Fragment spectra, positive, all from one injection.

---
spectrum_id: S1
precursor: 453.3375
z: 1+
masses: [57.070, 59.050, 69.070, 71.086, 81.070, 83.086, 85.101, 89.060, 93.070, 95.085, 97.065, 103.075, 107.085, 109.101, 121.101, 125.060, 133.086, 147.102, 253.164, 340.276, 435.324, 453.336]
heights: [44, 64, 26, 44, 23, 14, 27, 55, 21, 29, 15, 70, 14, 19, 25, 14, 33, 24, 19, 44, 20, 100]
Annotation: Tentative composition C30H45O3+. A better scan would help confirm this. RT = 5.2 min.
Peak formulas, by exact mass: m/z 57.070 C4H9+; m/z 59.050 C3H7O+; m/z 69.070 C5H9+; m/z 71.086 C5H11+; m/z 81.070 C6H9+; m/z 83.086 C6H11+; m/z 85.101 C6H13+; m/z 93.070 C7H9+; m/z 95.085 C7H11+; m/z 97.065 C6H9O+; m/z 103.075 C5H11O2+; m/z 107.085 C8H11+; m/z 109.101 C8H13+; m/z 125.060 C7H9O2+; m/z 147.102 C7H15O3+; m/z 340.276 C24H36O+•; m/z 435.324 C30H43O2+ (H2O lost); m/z 453.336 C30H45O3+ precursor

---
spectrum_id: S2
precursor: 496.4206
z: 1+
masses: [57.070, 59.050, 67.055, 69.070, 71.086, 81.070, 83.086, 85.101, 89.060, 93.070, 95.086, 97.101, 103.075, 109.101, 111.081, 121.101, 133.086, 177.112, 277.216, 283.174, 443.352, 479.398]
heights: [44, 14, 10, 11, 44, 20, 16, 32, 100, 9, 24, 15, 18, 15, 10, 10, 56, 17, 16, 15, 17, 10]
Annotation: Tentatively 3,6,9,12,15,18-Hexaoxadotriacontan-1-ol, CCCCCCCCCCCCCCOCCOCCOCCOCCOCCOCCO or a related isomer (C26H54O7, [M+NH4]+). Likely class: Organooxygen compounds. RT = 5.1 min.
Structure candidates for C26H54O7 [M+NH4]+, most likely first: 0.63 3,6,9,12,15,18-Hexaoxadotriacontan-1-ol, CCCCCCCCCCCCCCOCCOCCOCCOCCOCCOCCO; 0.37 other
Peak formulas, by exact mass: m/z 57.070 C4H9+; m/z 59.050 C3H7O+; m/z 67.055 C5H7+; m/z 69.070 C5H9+; m/z 71.086 C5H11+; m/z 81.070 C6H9+; m/z 83.086 C6H11+; m/z 85.101 C6H13+; m/z 93.070 C7H9+; m/z 95.086 C7H11+; m/z 97.101 C7H13+; m/z 103.075 C5H11O2+; m/z 109.101 C8H13+; m/z 111.081 C7H11O+; m/z 283.174 C12H27O7+

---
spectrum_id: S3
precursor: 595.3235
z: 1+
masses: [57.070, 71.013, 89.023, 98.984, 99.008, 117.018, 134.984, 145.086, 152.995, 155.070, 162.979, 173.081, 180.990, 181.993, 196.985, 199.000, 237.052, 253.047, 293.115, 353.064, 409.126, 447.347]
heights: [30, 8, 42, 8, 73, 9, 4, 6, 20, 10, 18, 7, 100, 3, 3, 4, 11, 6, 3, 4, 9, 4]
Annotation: Tentative composition C28H52O11P+. RT = 5.2 min.
Peak formulas, by exact mass: m/z 57.070 C4H9+; m/z 71.013 C3H3O2+; m/z 89.023 C3H5O3+; m/z 98.984 H4O4P+; m/z 99.008 C4H3O3+; m/z 117.018 C4H5O4+; m/z 145.086 C7H13O3+; m/z 152.995 C3H6O5P+; m/z 155.070 C8H11O3+; m/z 162.979 C4H4O5P+; m/z 173.081 C8H13O4+; m/z 180.990 C4H6O6P+; m/z 237.052 C8H14O6P+; m/z 253.047 C8H14O7P+; m/z 409.126 C16H26O10P+

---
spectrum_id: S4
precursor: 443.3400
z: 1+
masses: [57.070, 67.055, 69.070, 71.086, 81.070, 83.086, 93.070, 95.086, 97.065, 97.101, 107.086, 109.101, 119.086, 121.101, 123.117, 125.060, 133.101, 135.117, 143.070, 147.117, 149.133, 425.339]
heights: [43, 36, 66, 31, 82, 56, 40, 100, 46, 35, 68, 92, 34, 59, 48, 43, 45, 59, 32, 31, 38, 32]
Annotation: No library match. Tentative formulas, best first: C24H48N2O3P+, score 0.09. By mass alone: 149.133 C11H17+, 147.117 C11H15+, 135.117 C10H15+, 133.101 C10H13+, 123.117 C9H15+, 119.086 C9H11+, 109.101 C8H13+, 107.086 C8H11+, 97.101 C7H13+, 95.086 C7H11+, 93.070 C7H9+, 83.086 C6H11+, 81.070 C6H9+, 71.086 C5H11+, 69.070 C5H9+, 67.055 C5H7+, 57.070 C4H9+. RT = 5.2 min

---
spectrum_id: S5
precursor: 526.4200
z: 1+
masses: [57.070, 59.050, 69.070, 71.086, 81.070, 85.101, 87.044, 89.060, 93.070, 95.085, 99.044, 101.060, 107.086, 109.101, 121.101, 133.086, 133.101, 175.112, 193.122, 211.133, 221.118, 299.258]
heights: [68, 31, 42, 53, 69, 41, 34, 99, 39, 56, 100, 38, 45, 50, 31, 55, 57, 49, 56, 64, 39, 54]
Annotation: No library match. No confident formula. By mass alone: 133.101 C10H13+, 133.086 C6H13O3+, 109.101 C8H13+, 107.086 C8H11+, 95.085 C7H11+, 93.070 C7H9+, 89.060 C4H9O2+, 87.044 C4H7O2+, 85.101 C6H13+, 81.070 C6H9+, 71.086 C5H11+, 69.070 C5H9+, 59.050 C3H7O+, 57.070 C4H9+. RT = 5.2 min

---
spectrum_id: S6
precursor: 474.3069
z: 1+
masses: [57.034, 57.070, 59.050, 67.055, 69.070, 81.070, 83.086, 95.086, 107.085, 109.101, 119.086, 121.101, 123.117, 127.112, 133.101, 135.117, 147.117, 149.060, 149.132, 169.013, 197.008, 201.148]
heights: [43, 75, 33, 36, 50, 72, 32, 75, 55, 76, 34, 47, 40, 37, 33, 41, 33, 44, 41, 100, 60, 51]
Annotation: Likely formula C24H40O8 ([M+NH4]+, ion C24H44NO8+). A better scan would help confirm this. RT = 5.2 min.
Structure candidates for C24H40O8 [M+NH4]+, most likely first: 0.11 CC(C)COC(=O)C1C(C(=O)OCC(C)C)C(C(=O)OCC(C)C)C1C(=O)OCC(C)C; 0.04 CCCCOC(=O)C1C(C(=O)OCCCC)C(C(=O)OCCCC)C1C(=O)OCCCC (in silico); 0.85 other
Peak formulas, by exact mass: m/z 57.034 C3H5O+; m/z 57.070 C4H9+; m/z 59.050 C3H7O+; m/z 67.055 C5H7+; m/z 69.070 C5H9+; m/z 81.070 C6H9+; m/z 83.086 C6H11+; m/z 95.086 C7H11+; m/z 107.085 C8H11+; m/z 109.101 C8H13+; m/z 119.086 C9H11+; m/z 123.117 C9H15+; m/z 127.112 C8H15O+; m/z 133.101 C10H13+; m/z 135.117 C10H15+; m/z 147.117 C11H15+; m/z 149.060 C9H9O2+; m/z 149.132 C11H17+; m/z 169.013 C7H5O5+; m/z 197.008 C8H5O6+; m/z 201.148 C11H21O3+

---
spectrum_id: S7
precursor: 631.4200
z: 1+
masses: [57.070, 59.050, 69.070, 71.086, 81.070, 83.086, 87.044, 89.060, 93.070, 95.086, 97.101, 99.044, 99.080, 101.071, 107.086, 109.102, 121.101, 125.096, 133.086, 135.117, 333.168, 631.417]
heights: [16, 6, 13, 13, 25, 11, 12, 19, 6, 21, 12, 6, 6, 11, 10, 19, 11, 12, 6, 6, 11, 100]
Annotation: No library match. Tentative formulas, best first: C37H59O8+, score 0.66. Top candidate: [M+H]+ of C37H58O8. If C37H59O8+: fragment formulas: 333.168 C19H25O5+, 135.117 C10H15+, 109.102 C8H13+, 107.086 C8H11+, 99.080 C6H11O+, 99.044 C5H7O2+, 97.101 C7H13+, 95.086 C7H11+, 93.070 C7H9+, 87.044 C4H7O2+, 83.086 C6H11+, 81.070 C6H9+, 71.086 C5H11+, 69.070 C5H9+, 59.050 C3H7O+, 57.070 C4H9+. RT = 5.2 min

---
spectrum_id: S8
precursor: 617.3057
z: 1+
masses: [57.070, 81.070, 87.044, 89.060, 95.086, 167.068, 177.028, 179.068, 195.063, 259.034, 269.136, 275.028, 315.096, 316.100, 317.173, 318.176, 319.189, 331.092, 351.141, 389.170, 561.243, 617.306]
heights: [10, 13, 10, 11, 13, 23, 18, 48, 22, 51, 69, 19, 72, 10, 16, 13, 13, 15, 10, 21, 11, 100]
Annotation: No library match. No confident formula. Mass differences fit C4H8 to 561.243. By mass alone: 95.086 C7H11+, 89.060 C4H9O2+, 87.044 C4H7O2+, 81.070 C6H9+, 57.070 C4H9+. RT = 5.2 min

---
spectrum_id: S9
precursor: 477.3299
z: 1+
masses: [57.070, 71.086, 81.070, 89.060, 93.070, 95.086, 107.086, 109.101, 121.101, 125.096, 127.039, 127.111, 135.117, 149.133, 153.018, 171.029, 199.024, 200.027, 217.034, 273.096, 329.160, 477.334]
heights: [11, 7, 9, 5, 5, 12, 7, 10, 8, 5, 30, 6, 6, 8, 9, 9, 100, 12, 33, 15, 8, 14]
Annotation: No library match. No confident formula. By mass alone: 149.133 C11H17+, 135.117 C10H15+, 109.101 C8H13+, 107.086 C8H11+, 95.086 C7H11+, 93.070 C7H9+, 89.060 C4H9O2+, 81.070 C6H9+, 71.086 C5H11+, 57.070 C4H9+. RT = 5.1 min

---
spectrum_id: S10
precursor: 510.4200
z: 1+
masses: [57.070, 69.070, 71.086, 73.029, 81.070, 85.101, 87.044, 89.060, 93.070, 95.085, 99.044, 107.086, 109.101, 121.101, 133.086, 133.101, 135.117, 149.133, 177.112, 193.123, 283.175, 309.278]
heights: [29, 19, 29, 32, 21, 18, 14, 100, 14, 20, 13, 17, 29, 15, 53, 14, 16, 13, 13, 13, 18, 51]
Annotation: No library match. No confident formula. By mass alone: 149.133 C11H17+, 135.117 C10H15+, 133.101 C10H13+, 109.101 C8H13+, 107.086 C8H11+, 95.085 C7H11+, 93.070 C7H9+, 89.060 C4H9O2+, 87.044 C4H7O2+, 85.101 C6H13+, 81.070 C6H9+, 73.029 C3H5O2+, 71.086 C5H11+, 69.070 C5H9+, 57.070 C4H9+. RT = 5.2 min

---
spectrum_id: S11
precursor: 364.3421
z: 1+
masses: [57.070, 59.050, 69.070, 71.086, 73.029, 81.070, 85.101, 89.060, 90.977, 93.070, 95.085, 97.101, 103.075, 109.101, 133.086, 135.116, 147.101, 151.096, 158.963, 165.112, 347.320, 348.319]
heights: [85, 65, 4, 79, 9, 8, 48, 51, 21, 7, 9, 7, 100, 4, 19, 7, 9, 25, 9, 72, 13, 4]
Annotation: Tentatively 1-[2-[2-(2-methoxyethoxy)ethoxy]ethoxy]tridecane, CCCCCCCCCCCCCOCCOCCOCCOC or a related isomer (C20H42O4, [M+NH4]+). RT = 5.2 min.
Structure candidates for C20H42O4 [M+NH4]+, most likely first: 0.61 1-[2-[2-(2-methoxyethoxy)ethoxy]ethoxy]tridecane, CCCCCCCCCCCCCOCCOCCOCCOC; 0.05 2-[2-(2-tetradecoxyethoxy)ethoxy]ethanol, CCCCCCCCCCCCCCOCCOCCOCCO; 0.34 other
Peak formulas, by exact mass: m/z 57.070 C4H9+; m/z 59.050 C3H7O+; m/z 69.070 C5H9+; m/z 71.086 C5H11+; m/z 73.029 C3H5O2+; m/z 81.070 C6H9+; m/z 85.101 C6H13+; m/z 93.070 C7H9+; m/z 95.085 C7H11+; m/z 97.101 C7H13+; m/z 103.075 C5H11O2+; m/z 109.101 C8H13+; m/z 135.116 C10H15+; m/z 147.101 C7H15O3+; m/z 151.096 C6H15O4+; m/z 165.112 C7H17O4+

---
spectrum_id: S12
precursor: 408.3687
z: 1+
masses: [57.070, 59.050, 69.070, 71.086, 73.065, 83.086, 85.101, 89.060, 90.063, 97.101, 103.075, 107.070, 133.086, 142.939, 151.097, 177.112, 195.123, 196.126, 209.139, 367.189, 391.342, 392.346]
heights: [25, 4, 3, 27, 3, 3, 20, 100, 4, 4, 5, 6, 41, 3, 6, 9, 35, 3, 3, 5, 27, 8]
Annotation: Tentatively 2-[2-[2-(2-tetradecoxyethoxy)ethoxy]ethoxy]ethanol, CCCCCCCCCCCCCCOCCOCCOCCOCCO or a related isomer (C22H46O5, [M+NH4]+). RT = 5.2 min.
Structure candidates for C22H46O5 [M+NH4]+, most likely first: 0.69 2-[2-[2-(2-tetradecoxyethoxy)ethoxy]ethoxy]ethanol, CCCCCCCCCCCCCCOCCOCCOCCOCCO; 0.31 other
Peak formulas, by exact mass: m/z 57.070 C4H9+; m/z 71.086 C5H11+; m/z 85.101 C6H13+; m/z 103.075 C5H11O2+; m/z 107.070 C4H11O3+; m/z 151.097 C6H15O4+; m/z 195.123 C8H19O5+; m/z 391.342 C22H47O5+ (NH3 lost)

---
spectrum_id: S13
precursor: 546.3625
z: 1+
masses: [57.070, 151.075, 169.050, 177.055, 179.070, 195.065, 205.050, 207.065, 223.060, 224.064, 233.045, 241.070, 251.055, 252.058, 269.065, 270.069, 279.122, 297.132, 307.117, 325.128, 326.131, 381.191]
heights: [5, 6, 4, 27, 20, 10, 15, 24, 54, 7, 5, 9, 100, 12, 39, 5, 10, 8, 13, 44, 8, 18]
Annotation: Likely formula C28H48O9 ([M+NH4]+, ion C28H52NO9+). RT = 5.2 min.
Peak formulas, by exact mass: m/z 57.070 C4H9+; m/z 151.075 C9H11O2+; m/z 177.055 C10H9O3+; m/z 179.070 C10H11O3+; m/z 195.065 C10H11O4+; m/z 205.050 C11H9O4+; m/z 207.065 C11H11O4+; m/z 223.060 C11H11O5+; m/z 233.045 C12H9O5+; m/z 241.070 C11H13O6+; m/z 251.055 C12H11O6+; m/z 269.065 C12H13O7+; m/z 279.122 C15H19O5+; m/z 297.132 C15H21O6+

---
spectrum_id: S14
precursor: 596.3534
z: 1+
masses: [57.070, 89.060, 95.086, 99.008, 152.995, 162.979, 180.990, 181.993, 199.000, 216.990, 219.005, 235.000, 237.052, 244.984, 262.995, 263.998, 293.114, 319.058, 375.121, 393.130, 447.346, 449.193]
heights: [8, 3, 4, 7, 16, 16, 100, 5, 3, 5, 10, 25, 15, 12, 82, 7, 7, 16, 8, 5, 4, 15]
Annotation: Likely formula C28H51O10P ([M+NH4]+, ion C28H55NO10P+). RT = 5.1 min.
Structure candidates for C28H51O10P [M+NH4]+, most likely first: 0.16 CCCCOC(=O)CC(C(=O)OCCCC)P(=O)(OCCCC)C(CC(=O)OCCCC)C(=O)OCCCC (in silico); 0.84 other
Peak formulas, by exact mass: m/z 57.070 C4H9+; m/z 99.008 C4H3O3+; m/z 152.995 C3H6O5P+; m/z 162.979 C4H4O5P+; m/z 180.990 C4H6O6P+; m/z 216.990 C7H6O6P+; m/z 219.005 C7H8O6P+; m/z 235.000 C7H8O7P+; m/z 237.052 C8H14O6P+; m/z 244.984 C8H6O7P+; m/z 262.995 C8H8O8P+; m/z 293.114 C12H22O6P+; m/z 319.058 C12H16O8P+

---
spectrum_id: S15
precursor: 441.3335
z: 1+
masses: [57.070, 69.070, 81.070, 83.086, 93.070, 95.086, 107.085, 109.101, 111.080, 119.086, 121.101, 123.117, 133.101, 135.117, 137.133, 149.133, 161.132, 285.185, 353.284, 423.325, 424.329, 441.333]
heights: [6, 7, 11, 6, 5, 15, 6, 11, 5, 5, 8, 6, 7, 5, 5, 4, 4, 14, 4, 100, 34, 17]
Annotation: Likely formula C29H44O3 ([M+H]+, ion C29H45O3+). RT = 5.2 min.
Peak formulas, by exact mass: m/z 57.070 C4H9+; m/z 69.070 C5H9+; m/z 81.070 C6H9+; m/z 83.086 C6H11+; m/z 93.070 C7H9+; m/z 95.086 C7H11+; m/z 107.085 C8H11+; m/z 109.101 C8H13+; m/z 111.080 C7H11O+; m/z 119.086 C9H11+; m/z 123.117 C9H15+; m/z 133.101 C10H13+; m/z 135.117 C10H15+; m/z 137.133 C10H17+; m/z 149.133 C11H17+; m/z 285.185 C19H25O2+; m/z 353.284 C25H37O+ (C4H8O2 lost); m/z 423.325 C29H43O2+ (H2O lost); m/z 441.333 C29H45O3+ precursor

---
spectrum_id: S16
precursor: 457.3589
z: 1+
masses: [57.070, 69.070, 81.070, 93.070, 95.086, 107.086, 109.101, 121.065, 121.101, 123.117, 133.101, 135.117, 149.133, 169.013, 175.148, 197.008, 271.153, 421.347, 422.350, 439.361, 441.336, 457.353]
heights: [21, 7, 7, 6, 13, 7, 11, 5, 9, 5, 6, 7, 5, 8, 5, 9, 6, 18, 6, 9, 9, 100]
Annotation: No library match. No confident formula. By mass alone: 149.133 C11H17+, 135.117 C10H15+, 133.101 C10H13+, 123.117 C9H15+, 121.065 C8H9O+, 109.101 C8H13+, 107.086 C8H11+, 95.086 C7H11+, 93.070 C7H9+, 81.070 C6H9+, 69.070 C5H9+, 57.070 C4H9+. RT = 5.1 min

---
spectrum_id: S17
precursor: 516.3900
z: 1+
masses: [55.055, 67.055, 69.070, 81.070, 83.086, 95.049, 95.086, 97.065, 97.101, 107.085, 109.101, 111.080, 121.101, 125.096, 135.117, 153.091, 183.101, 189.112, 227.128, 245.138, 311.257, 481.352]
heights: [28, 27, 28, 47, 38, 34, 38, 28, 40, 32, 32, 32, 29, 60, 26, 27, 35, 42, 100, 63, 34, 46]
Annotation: Tentative composition C28H54NO7+. RT = 5.2 min.
Peak formulas, by exact mass: m/z 55.055 C4H7+; m/z 67.055 C5H7+; m/z 69.070 C5H9+; m/z 81.070 C6H9+; m/z 83.086 C6H11+; m/z 95.049 C6H7O+; m/z 95.086 C7H11+; m/z 97.065 C6H9O+; m/z 97.101 C7H13+; m/z 107.085 C8H11+; m/z 109.101 C8H13+; m/z 111.080 C7H11O+; m/z 135.117 C10H15+; m/z 153.091 C9H13O2+; m/z 183.101 C10H15O3+; m/z 189.112 C9H17O4+; m/z 227.128 C12H19O4+; m/z 245.138 C12H21O5+; m/z 311.257 C19H35O3+; m/z 481.352 C28H49O6+ (H2O + NH3 lost)

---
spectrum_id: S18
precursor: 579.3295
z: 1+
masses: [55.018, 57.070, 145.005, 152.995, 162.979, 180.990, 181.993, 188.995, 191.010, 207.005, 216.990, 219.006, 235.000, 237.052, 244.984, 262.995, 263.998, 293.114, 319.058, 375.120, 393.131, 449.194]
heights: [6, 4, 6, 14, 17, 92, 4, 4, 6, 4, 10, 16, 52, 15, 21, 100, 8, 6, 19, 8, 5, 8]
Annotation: Likely formula C28H51O10P ([M+H]+, ion C28H52O10P+). RT = 5.1 min.
Structure candidates for C28H51O10P [M+H]+, most likely first: 0.18 CCCCOC(=O)CC(C(=O)OCCCC)P(=O)(OCCCC)C(CC(=O)OCCCC)C(=O)OCCCC (in silico); 0.82 other
Peak formulas, by exact mass: m/z 55.018 C3H3O+; m/z 57.070 C4H9+; m/z 145.005 C5H6O3P+; m/z 152.995 C3H6O5P+; m/z 162.979 C4H4O5P+; m/z 180.990 C4H6O6P+; m/z 191.010 C6H8O5P+; m/z 207.005 C6H8O6P+; m/z 216.990 C7H6O6P+; m/z 219.006 C7H8O6P+; m/z 235.000 C7H8O7P+; m/z 237.052 C8H14O6P+; m/z 244.984 C8H6O7P+; m/z 262.995 C8H8O8P+; m/z 293.114 C12H22O6P+; m/z 393.131 C16H26O9P+; m/z 449.194 C20H34O9P+

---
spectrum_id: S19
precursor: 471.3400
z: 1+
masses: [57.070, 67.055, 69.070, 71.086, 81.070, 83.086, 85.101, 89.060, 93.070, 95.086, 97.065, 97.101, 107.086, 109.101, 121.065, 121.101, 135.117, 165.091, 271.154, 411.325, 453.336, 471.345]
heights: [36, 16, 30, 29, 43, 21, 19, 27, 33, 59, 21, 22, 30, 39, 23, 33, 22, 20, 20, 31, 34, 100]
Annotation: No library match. No confident formula. By mass alone: 135.117 C10H15+, 121.065 C8H9O+, 109.101 C8H13+, 107.086 C8H11+, 97.101 C7H13+, 95.086 C7H11+, 93.070 C7H9+, 89.060 C4H9O2+, 85.101 C6H13+, 83.086 C6H11+, 81.070 C6H9+, 71.086 C5H11+, 69.070 C5H9+, 67.055 C5H7+, 57.070 C4H9+. RT = 5.2 min

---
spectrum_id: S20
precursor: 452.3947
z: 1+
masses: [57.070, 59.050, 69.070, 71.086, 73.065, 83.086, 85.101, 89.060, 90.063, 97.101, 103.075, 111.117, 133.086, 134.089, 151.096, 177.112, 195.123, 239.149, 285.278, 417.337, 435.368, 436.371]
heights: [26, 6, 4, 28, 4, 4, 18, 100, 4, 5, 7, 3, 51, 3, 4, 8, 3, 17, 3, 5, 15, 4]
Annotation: Tentatively CCCCCCCCCCCCCCOCCOCCOCCOCCOCCO or a related isomer (C24H50O6, [M+NH4]+). RT = 5.1 min.
Structure candidates for C24H50O6 [M+NH4]+, most likely first: 0.55 CCCCCCCCCCCCCCOCCOCCOCCOCCOCCO; 0.45 other
Peak formulas, by exact mass: m/z 57.070 C4H9+; m/z 59.050 C3H7O+; m/z 69.070 C5H9+; m/z 71.086 C5H11+; m/z 83.086 C6H11+; m/z 85.101 C6H13+; m/z 97.101 C7H13+; m/z 103.075 C5H11O2+; m/z 151.096 C6H15O4+; m/z 239.149 C10H23O6+; m/z 435.368 C24H51O6+ (NH3 lost)

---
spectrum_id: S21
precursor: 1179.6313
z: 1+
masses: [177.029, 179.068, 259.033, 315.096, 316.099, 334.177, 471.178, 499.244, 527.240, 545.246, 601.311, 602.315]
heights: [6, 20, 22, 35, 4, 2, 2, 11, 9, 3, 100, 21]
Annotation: Tentative composition C56H102NaO20P2+. This ion alone may not settle the call. Much of the strong signal is not assigned to this ion. RT = 5.1 min

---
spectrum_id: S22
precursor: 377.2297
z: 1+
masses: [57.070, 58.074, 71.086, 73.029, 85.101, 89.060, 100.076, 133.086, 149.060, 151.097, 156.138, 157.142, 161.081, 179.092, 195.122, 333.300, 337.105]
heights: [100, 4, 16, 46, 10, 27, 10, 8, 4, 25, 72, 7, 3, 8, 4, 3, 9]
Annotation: Tentative composition C22H33O5+. May be an in-source fragment. RT = 5.2 min.
Peak formulas, by exact mass: m/z 57.070 C4H9+; m/z 71.086 C5H11+; m/z 73.029 C3H5O2+; m/z 85.101 C6H13+; m/z 149.060 C9H9O2+; m/z 151.097 C6H15O4+; m/z 179.092 C7H15O5+

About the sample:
Source: Homo sapiens
Acquired on: Q Exactive
Extract: ethanol-water (9:1)
Time: day 6
Material: arm skin swab
Method: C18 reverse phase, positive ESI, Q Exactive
